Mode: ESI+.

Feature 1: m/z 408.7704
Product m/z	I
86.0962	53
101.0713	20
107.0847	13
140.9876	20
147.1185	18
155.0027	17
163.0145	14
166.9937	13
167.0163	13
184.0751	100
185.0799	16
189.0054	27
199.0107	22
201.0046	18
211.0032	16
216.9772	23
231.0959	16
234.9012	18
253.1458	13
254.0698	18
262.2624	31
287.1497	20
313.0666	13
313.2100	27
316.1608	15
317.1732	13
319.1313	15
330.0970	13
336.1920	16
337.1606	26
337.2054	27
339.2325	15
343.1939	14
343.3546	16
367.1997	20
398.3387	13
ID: Low-mass fragments fit 101.0713 C4H9N2O+, 86.0962 C5H12N+. No formula scored well. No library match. Elutes at 9.7 min.

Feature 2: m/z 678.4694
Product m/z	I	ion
97.0981	4
115.0531	4
125.0021	11
134.9993	3
152.0872	4
184.0742	100	C5H15NO4P+
186.0754	3
207.0138	4
254.1415	9
265.2628	3
274.8090	3
284.1157	3
342.8184	2
349.1736	2
364.2606	4
373.2522	4
415.1989	4
458.2483	3
499.3109	4
505.3578	3
506.3649	4
514.7708	4
611.2028	3
637.2503	3
648.7441	2
678.4740	44	C35H69NO9P+ (precursor)
ID: Best ion formula, uncertain: C35H69NO9P+. Class: Glycerophospholipids. (p = 0.77). Elutes at 9.7 min.

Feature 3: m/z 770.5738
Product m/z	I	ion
124.9991	6	C2H6O4P+
146.9861	4
184.0740	100	C5H15NO4P+
185.0744	5
186.0750	2
767.5410	2
768.5905	7
770.5757	23	C43H81NO8P+ (precursor)
ID: Ion C43H81NO8P+, likely [M+H]+ of C43H80NO8P; structure open. A better scan would help confirm this. (p = 0.73). Elutes at 9.8 min.

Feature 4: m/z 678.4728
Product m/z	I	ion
111.0487	16
160.0004	13	CH7NO6P+
171.0624	7
184.0730	100	C5H15NO4P+
201.1384	10
211.0352	14
235.0957	9	C13H15O4+
258.0074	8
283.2459	9
323.1649	8	C21H23O3+
323.2587	12	C20H35O3+
337.0040	7
341.3029	8
343.0005	7
343.2028	10	C18H32O4P+
367.2048	8
379.2953	8
411.7277	7
412.7484	9
439.2347	8
442.4076	6
465.2773	7
478.3204	7
483.4191	11	C33H55O2+
487.3469	8
497.0169	9
511.2401	11
518.2756	11
564.9742	7
590.3594	10
595.7317	8
601.3301	10
661.4890	8
675.4534	8
675.5400	10
678.4638	21	C35H69NO9P+ (precursor)
ID: Ion C35H69NO9P+, likely [M+H]+ of C35H68NO9P; structure open. Class: Glycerophospholipids. A better scan would help confirm this. (p = 0.73). Elutes at 9.8 min.

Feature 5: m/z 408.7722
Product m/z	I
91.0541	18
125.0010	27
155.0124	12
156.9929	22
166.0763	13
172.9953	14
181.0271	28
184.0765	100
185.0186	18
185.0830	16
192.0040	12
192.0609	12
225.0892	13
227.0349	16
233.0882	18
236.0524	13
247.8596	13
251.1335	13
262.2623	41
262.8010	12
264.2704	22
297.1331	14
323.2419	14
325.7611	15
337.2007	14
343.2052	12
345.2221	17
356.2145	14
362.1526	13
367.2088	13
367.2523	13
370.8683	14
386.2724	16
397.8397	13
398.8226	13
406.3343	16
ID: Low-mass fragments fit 91.0541 C7H7+. No formula scored well. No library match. Elutes at 9.8 min.

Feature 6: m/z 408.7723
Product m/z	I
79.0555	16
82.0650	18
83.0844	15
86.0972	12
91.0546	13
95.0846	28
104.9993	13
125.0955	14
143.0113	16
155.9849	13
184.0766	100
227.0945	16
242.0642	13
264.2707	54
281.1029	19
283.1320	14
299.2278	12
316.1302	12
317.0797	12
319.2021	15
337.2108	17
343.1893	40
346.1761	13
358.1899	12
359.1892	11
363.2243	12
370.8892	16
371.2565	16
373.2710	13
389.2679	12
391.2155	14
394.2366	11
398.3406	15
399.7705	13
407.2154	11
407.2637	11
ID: Low-mass fragments fit 91.0546 C7H7+, 86.0972 C5H12N+, 82.0650 C5H8N+. No formula scored well. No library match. Elutes at 9.8 min.

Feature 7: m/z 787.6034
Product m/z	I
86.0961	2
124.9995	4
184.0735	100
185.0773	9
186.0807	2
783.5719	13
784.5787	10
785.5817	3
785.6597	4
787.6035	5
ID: The ion is C44H85NO8P+. Class: Glycerophospholipids. The selected precursor is its M+1 isotope peak. (p = 0.91). Elutes at 9.8 min.

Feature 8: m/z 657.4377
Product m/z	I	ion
83.0496	4
107.0476	4
147.0807	5	C10H11O+
149.0606	18	C9H9O2+
161.0802	11	C7H13O4+
163.1120	68	C11H15O+
164.1148	12
201.0953	9
203.1097	5
203.1422	8
205.1216	9	C13H17O2+
219.1734	41
259.1709	30
267.1237	100	C14H19O5+
268.1272	11
269.1278	10
285.1348	4
323.1872	95	C18H27O5+
324.1911	19
379.2544	5
380.2650	4
415.1744	28	C23H27O7+
416.1792	6
433.1852	28	C23H29O8+
434.1886	7
435.1947	6
471.2337	20
472.2453	7
489.2473	57	C27H37O8+
490.2560	22	C27H38O8+•
527.3011	42	C31H43O7+
528.2983	8
545.3156	48
546.3154	19
583.3487	5
583.4013	4
ID: Tentatively CC(C)(C)c1cc(CCC(=O)OCC(CO)(CO)COC(=O)CCc2cc(C(C)(C)C)c(O)c(C(C)(C)C)c2)cc(C(C)(C)C)c1O (C39H60O8, [M+H]+). Class: Benzene and substituted derivatives. (p = 0.59). Elutes at 9.9 min.
Possible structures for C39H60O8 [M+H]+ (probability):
- CC(C)(C)c1cc(CCC(=O)OCC(CO)(CO)COC(=O)CCc2cc(C(C)(C)C)c(O)c(C(C)(C)C)c2)cc(C(C)(C)C)c1O (0.59)
- CC(C)(C)c1cc(CCC(=O)OCC(C)(COC(=O)CCc2cc(C(C)(C)C)c(O)c(C(C)(C)C)c2)C(O)O)cc(C(C)(C)C)c1O (0.04)
- none of these (0.37)

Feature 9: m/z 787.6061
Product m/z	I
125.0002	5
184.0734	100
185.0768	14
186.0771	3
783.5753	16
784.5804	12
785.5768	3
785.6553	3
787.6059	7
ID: The ion is C44H85NO8P+. Class: Glycerophospholipids. The selected precursor is its M+1 isotope peak. (p = 0.96). Elutes at 9.9 min.

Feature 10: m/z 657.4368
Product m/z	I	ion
107.0492	4
147.0806	4
149.0594	16	C9H9O2+
159.0789	4
161.0805	11	C7H13O4+
163.1112	58	C11H15O+
164.1181	6
173.0939	3
203.1455	3
206.1251	3
219.1737	25	C15H23O+
220.1760	5
259.1709	20
267.0900	3
267.1222	77	C14H19O5+
268.1253	10
323.1848	100	C18H27O5+
324.1858	20
325.1970	4
379.2433	3
415.1787	20
416.1750	6
433.1835	19
434.1945	7
471.2380	26	C27H35O7+
472.2419	6
473.2405	3
489.2502	38	C27H37O8+
490.2485	14
527.3037	30
528.3096	10
545.3116	39	C31H45O8+
546.3192	15	C31H46O8+•
547.3188	4
583.3573	3
583.4043	3
ID: Tentatively CC(C)(C)c1cc(CCC(=O)OCC(CO)(CO)COC(=O)CCc2cc(C(C)(C)C)c(O)c(C(C)(C)C)c2)cc(C(C)(C)C)c1O (C39H60O8, [M+H]+). Class: Benzene and substituted derivatives. (p = 0.59). Elutes at 9.9 min.
Possible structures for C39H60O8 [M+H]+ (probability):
- CC(C)(C)c1cc(CCC(=O)OCC(CO)(CO)COC(=O)CCc2cc(C(C)(C)C)c(O)c(C(C)(C)C)c2)cc(C(C)(C)C)c1O (0.59)
- CC(C)(C)c1cc(CCC(=O)OCC(C)(COC(=O)CCc2cc(C(C)(C)C)c(O)c(C(C)(C)C)c2)C(O)O)cc(C(C)(C)C)c1O (0.04)
- none of these (0.37)

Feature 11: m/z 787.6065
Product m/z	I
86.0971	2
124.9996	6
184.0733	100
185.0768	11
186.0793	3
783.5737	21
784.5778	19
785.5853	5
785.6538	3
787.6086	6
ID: The ion is C44H85NO8P+. Class: Glycerophospholipids. The selected precursor is its M+1 isotope peak. (p = 0.94). Elutes at 9.9 min.

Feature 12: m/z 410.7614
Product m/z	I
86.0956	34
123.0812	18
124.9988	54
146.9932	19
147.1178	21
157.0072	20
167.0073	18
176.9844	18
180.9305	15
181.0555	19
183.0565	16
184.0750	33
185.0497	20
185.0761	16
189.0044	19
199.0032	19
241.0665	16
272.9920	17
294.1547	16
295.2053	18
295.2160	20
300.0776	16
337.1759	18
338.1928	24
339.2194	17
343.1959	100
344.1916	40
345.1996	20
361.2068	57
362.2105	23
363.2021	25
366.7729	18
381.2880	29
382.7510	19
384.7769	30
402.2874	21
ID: Losses from the precursor: CO2 to 366.7729. Low-mass fragments fit 123.0812 C8H11O+. No formula scored well. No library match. Elutes at 10.0 min.

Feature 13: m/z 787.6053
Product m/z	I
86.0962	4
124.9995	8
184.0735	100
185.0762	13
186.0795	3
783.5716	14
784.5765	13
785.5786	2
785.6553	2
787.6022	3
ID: The ion is C44H85NO8P+. Class: Glycerophospholipids. The selected precursor is its M+1 isotope peak. (p = 0.97). Elutes at 10.0 min.

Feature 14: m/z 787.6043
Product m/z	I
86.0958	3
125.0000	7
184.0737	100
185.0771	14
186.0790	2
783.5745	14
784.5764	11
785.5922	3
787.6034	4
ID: The ion is C44H85NO8P+. Class: Glycerophospholipids. The selected precursor is its M+1 isotope peak. (p = 0.97). Elutes at 10.0 min.

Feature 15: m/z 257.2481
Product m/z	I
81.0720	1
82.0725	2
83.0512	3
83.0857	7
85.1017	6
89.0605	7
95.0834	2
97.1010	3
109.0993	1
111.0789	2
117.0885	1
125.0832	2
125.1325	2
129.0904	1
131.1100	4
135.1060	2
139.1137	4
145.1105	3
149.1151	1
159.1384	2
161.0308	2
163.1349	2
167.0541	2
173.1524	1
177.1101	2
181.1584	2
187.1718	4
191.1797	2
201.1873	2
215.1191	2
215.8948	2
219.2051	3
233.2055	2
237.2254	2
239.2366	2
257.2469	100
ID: The ion is C16H33O2+. Elutes at 10.1 min.

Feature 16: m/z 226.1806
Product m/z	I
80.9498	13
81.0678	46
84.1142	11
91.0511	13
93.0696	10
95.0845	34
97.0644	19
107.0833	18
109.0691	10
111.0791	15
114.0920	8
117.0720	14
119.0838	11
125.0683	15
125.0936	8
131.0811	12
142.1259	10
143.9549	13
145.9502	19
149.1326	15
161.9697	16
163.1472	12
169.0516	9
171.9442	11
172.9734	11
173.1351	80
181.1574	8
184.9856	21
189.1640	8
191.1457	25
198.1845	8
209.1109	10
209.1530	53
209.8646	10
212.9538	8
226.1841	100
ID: Losses from the precursor: NH3 to 209.1530. Low-mass fragments fit 149.1326 C11H17+, 114.0920 C6H12NO+, 93.0696 C7H9+. No formula scored well. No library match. Elutes at 10.1 min.

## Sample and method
MS platform: maXis 4G
Study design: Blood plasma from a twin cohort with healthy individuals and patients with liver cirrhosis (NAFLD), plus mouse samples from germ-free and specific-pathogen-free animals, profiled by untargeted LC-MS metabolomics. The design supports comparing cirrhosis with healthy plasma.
Run type: blank
Dataset: Nobel twin study blood plasma
